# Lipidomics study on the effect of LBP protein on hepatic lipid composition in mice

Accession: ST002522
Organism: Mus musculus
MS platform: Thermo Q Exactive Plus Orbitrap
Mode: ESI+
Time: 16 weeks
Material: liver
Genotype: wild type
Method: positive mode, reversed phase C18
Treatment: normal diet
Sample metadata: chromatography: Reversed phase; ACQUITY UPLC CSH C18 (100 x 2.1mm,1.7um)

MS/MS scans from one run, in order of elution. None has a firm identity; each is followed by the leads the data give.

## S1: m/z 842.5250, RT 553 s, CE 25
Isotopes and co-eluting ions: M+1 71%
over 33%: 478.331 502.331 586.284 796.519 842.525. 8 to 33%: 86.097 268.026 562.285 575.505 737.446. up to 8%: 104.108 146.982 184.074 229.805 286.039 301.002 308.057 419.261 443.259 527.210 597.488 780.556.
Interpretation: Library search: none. Formula: undetermined. Fragments with one fitting formula: 104.108 C5H14NO+, 86.097 C5H12N+.

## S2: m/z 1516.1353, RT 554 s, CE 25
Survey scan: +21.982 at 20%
over 33%: 184.074 [C5H15NO4P+]. 8 to 33%: 758.572. up to 8%: 86.097 1516.136 [C84H161N2O16P2+ precursor].
Interpretation: Lipid PC 34:2 (C42H80NO8P, [2M+H]+); chains and positions are not fixed. Another ion of the same compound would help confirm this. Confidence 0.92.

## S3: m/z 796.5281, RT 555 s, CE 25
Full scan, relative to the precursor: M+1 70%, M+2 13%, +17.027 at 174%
over 33%: 162.956 [C2H5KO4P+] 737.455 [C39H71KO8P+ (C3H9N lost)] 796.528 [C42H80KNO8P+ precursor]. 8 to 33%: 86.097 [C5H12N+]. up to 8%: 81.937 184.074 575.505 613.462.
Interpretation: Best ion formula, uncertain: C42H80KNO8P+. Likely class: Glycerophospholipids. Confidence 0.50.
